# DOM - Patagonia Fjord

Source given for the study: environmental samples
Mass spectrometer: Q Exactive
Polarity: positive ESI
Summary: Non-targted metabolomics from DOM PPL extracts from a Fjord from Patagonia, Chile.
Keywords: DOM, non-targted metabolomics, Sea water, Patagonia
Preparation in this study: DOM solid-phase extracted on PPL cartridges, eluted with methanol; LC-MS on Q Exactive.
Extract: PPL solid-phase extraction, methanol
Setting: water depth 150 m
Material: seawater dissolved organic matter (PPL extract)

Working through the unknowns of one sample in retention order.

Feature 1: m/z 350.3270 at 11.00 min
85.1013 20 C6H13+
89.0598 76
107.0703 5 C4H11O3+
133.0859 18
151.0966 100 C6H15O4+
333.2997 13 C19H41O4+ (NH3 lost)
Call: Tentatively 2-[2-(2-tridecoxyethoxy)ethoxy]ethanol, CCCCCCCCCCCCCOCCOCCOCCO or a related isomer (C19H40O4, [M+NH4]+). Likely class: Organooxygen compounds.
Structure candidates for C19H40O4 [M+NH4]+, most likely first: 57% 2-[2-(2-tridecoxyethoxy)ethoxy]ethanol, CCCCCCCCCCCCCOCCOCCOCCO | 43% something else

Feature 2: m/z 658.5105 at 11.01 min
85.1013 26 C6H13+
87.0441 8 C4H7O2+
89.0598 100 C4H9O2+
109.0649 5 C7H9O+
117.0910 7 C6H13O2+
125.0959 6 C8H13O+
133.0859 67
177.1124 22 C8H17O4+
183.1018 7 C10H15O3+
459.2817 12
Call: Tentative composition C33H72NO11+.
Structure candidates for C33H68O11 [M+NH4]+, most likely first: 25% C13-Alcohol-10-ethoxylate, CCCCCCCCCCCCCOCCOCCOCCOCCOCCOCCOCCOCCOCCOCCO | 3% CC(C)CCCCCCCCCCOCCOCCOCCOCCOCCOCCOCCOCCOCCOCCO | 72% something else

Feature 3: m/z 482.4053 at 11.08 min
83.0493 3
85.1014 13 C6H13+
89.0598 100
133.0859 64
177.1122 22
195.1228 4
239.1490 5 C10H23O6+
283.1751 50 C12H27O7+
465.3785 8 C25H53O7+ (NH3 lost)
Call: Likely formula C25H52O7 ([M+NH4]+, ion C25H56NO7+). Likely class: Organooxygen compounds.
Structure candidates for C25H52O7 [M+NH4]+, most likely first: 27% CCCCCCCCCCCCCOCCOCCOCCOCCOCCOCCO | 8% CCCCCCCCCCCC(C)OCCOCCOCCOCCOCCOCCO (in silico) | 65% something else

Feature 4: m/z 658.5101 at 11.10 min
85.0651 7 C5H9O+
85.1014 16 C6H13+
87.0442 7 C4H7O2+
89.0599 100 C4H9O2+
111.0805 6 C7H11O+
125.0963 6 C8H13O+
133.0860 54
149.0962 7
177.1118 19 C8H17O4+
183.1014 7 C10H15O3+
Call: Tentative composition C33H72NO11+.
Structure candidates for C33H68O11 [M+NH4]+, most likely first: 25% C13-Alcohol-10-ethoxylate, CCCCCCCCCCCCCOCCOCCOCCOCCOCCOCCOCCOCCOCCOCCO | 3% CC(C)CCCCCCCCCCOCCOCCOCCOCCOCCOCCOCCOCCOCCOCCO | 72% something else

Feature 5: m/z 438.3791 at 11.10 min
85.1013 12 C6H13+
89.0598 100
133.0859 70
151.0965 7 C6H15O4+
177.1121 12
195.1230 6 C8H19O5+
239.1490 68 C10H23O6+
421.3514 11 C23H49O6+ (NH3 lost)
Call: Likely formula C23H48O6 ([M+NH4]+, ion C23H52NO6+). Likely class: Organooxygen compounds.
Structure candidates for C23H48O6 [M+NH4]+, most likely first: 20% 2-[2-[2-[2-(2-tridecoxyethoxy)ethoxy]ethoxy]ethoxy]ethanol, CCCCCCCCCCCCCOCCOCCOCCOCCOCCO | 11% CCCCCCCCCCCC(C)OCCOCCOCCOCCOCCO (in silico) | 69% something else

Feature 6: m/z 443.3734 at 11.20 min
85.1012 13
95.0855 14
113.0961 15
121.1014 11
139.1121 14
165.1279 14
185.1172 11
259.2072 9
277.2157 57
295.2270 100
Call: Ranked ion formulas (unconfirmed): C26H51O5+ 0.60. Top candidate: [M+H]+ of C26H50O5. If C26H51O5+: assigned ions: 185.1172 C10H17O3+, 165.1279 C11H17O+, 139.1121 C9H15O+, 113.0961 C7H13O+, 95.0855 C7H11+, 85.1012 C6H13+.

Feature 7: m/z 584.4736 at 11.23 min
85.1013 12 C6H13+
89.0598 100 C4H9O2+
109.0651 3
117.0911 5 C6H13O2+
125.0963 3
133.0859 56
177.1122 21 C8H17O4+
257.2466 4
327.2030 3
371.2272 26 C16H35O9+
Call: Tentatively CCCCCCCCCCCCCCOCCOCCOCCOCCOCCOCCOCCOCCO or a related isomer (C30H62O9, [M+NH4]+). Likely class: Organooxygen compounds.
Structure candidates for C30H62O9 [M+NH4]+, most likely first: 58% CCCCCCCCCCCCCCOCCOCCOCCOCCOCCOCCOCCOCCO | 42% something else

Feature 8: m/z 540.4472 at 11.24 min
85.1013 16 C6H13+
87.0441 4
89.0598 100
133.0860 82
177.1123 19
221.1380 4
239.1487 4 C10H23O6+
257.2473 3
283.1746 4
327.2014 44 C14H31O8+
Call: Tentatively CCCCCCCCCCCCCCOCCOCCOCCOCCOCCOCCOCCO or a related isomer (C28H58O8, [M+NH4]+). Likely class: Organooxygen compounds.
Structure candidates for C28H58O8 [M+NH4]+, most likely first: 59% CCCCCCCCCCCCCCOCCOCCOCCOCCOCCOCCOCCO | 41% something else

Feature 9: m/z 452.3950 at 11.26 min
85.1014 18 C6H13+
89.0598 100
133.0859 75
151.0966 7 C6H15O4+
177.1120 9
195.1230 8 C8H19O5+
239.1490 76 C10H23O6+
435.3686 6 C24H51O6+ (NH3 lost)
Call: Likely CCCCCCCCCCCCCCOCCOCCOCCOCCOCCO or a close isomer (C24H50O6, [M+NH4]+). Likely class: Organooxygen compounds.
Structure candidates for C24H50O6 [M+NH4]+, most likely first: 74% CCCCCCCCCCCCCCOCCOCCOCCOCCOCCO | 26% something else

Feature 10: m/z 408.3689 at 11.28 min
85.1014 30 C6H13+
89.0598 100
107.0702 6 C4H11O3+
117.0911 7 C6H13O2+
133.0859 46
151.0966 10 C6H15O4+
177.1122 10
195.1229 92 C8H19O5+
257.2484 5
391.3413 17 C22H47O5+ (NH3 lost)
Call: Tentatively 2-[2-[2-(2-tetradecoxyethoxy)ethoxy]ethoxy]ethanol, CCCCCCCCCCCCCCOCCOCCOCCOCCO or a related isomer (C22H46O5, [M+NH4]+). Likely class: Organooxygen compounds.
Structure candidates for C22H46O5 [M+NH4]+, most likely first: 67% 2-[2-[2-(2-tetradecoxyethoxy)ethoxy]ethoxy]ethanol, CCCCCCCCCCCCCCOCCOCCOCCOCCO | 33% something else

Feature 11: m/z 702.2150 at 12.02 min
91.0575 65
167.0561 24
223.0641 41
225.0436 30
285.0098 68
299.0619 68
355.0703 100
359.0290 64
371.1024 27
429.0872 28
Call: Likely siloxane background ion.

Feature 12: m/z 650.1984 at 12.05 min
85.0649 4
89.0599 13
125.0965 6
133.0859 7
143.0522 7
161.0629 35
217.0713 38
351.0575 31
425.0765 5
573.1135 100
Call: By mass alone: 125.0965 C8H13O+, 89.0599 C4H9O2+.

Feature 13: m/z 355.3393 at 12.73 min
81.0699 4 C6H9+
83.0857 100 C6H11+
85.1013 32 C6H13+
95.0856 4 C7H11+
97.1013 48 C7H13+
109.1012 5 C8H13+
111.1169 55 C8H15+
125.1326 52 C9H17+
139.1481 4 C10H19+
355.3423 14 C23H47S+ precursor
Call: Likely formula C23H46S ([M+H]+, ion C23H47S+).

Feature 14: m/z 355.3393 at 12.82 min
81.0700 4
83.0857 100 C6H11+
85.1013 35 C6H13+
95.0856 5 C7H11+
97.1013 42 C7H13+
111.1169 50 C8H15+
125.1325 45 C9H17+
139.1483 3
355.3383 15 C23H47S+ precursor
Call: Likely formula C23H46S ([M+H]+, ion C23H47S+).

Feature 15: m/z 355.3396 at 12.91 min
81.0700 5 C6H9+
83.0857 100 C6H11+
85.1013 28 C6H13+
95.0857 5 C7H11+
97.1013 40 C7H13+
109.1012 4
111.1169 44 C8H15+
125.1325 46 C9H17+
139.1483 4
355.3394 20 C23H47S+ precursor
Call: Likely formula C23H46S ([M+H]+, ion C23H47S+).

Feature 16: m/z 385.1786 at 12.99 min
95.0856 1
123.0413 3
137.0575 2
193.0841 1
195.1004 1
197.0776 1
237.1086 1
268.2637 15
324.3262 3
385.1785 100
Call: By mass alone: 95.0856 C7H11+.

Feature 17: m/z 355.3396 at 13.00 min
81.0703 5 C6H9+
83.0857 100 C6H11+
85.1013 30 C6H13+
95.0856 6 C7H11+
97.1013 42 C7H13+
109.1013 5 C8H13+
111.1169 52 C8H15+
125.1325 52 C9H17+
139.1482 3
355.3403 24 C23H47S+ precursor
Call: Likely formula C23H46S ([M+H]+, ion C23H47S+).

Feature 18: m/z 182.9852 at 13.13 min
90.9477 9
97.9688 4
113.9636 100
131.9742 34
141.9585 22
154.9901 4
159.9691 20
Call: Likely inorganic or metal-containing ion.

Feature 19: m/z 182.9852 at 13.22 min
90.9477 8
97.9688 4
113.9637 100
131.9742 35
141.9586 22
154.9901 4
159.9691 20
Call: Likely inorganic or metal-containing ion.

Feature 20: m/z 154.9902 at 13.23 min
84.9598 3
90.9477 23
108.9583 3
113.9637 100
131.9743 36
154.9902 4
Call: Likely inorganic or metal-containing ion.

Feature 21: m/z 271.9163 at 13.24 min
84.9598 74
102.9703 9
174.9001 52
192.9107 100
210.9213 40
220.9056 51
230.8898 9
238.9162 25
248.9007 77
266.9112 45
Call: Likely inorganic or metal-containing ion.

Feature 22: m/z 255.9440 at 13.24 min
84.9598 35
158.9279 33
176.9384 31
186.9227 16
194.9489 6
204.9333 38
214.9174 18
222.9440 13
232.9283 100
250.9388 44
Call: Likely inorganic or metal-containing ion.

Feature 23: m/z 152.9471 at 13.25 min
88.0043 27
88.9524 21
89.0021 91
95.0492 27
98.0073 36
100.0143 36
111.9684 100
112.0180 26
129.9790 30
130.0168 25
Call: No confident match or formula.

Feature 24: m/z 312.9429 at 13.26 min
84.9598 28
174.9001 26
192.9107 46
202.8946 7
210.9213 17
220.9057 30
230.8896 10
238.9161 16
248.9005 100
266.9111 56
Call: Likely inorganic or metal-containing ion.

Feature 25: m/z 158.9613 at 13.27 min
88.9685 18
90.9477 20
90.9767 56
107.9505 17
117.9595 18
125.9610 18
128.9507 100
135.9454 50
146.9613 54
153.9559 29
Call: Likely inorganic or metal-containing ion.

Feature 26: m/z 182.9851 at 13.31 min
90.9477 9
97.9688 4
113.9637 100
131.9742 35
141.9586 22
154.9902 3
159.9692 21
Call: Likely inorganic or metal-containing ion.

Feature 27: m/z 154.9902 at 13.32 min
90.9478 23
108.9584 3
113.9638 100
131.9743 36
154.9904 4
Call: Likely inorganic or metal-containing ion.

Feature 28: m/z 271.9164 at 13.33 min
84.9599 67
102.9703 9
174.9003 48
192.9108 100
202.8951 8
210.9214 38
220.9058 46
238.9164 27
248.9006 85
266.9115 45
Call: Likely inorganic or metal-containing ion.

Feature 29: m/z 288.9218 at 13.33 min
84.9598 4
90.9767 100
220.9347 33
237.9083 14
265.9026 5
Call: Likely inorganic or metal-containing ion.

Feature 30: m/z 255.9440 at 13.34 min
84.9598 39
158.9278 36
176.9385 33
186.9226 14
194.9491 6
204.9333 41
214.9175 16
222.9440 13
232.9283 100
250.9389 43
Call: Likely inorganic or metal-containing ion.
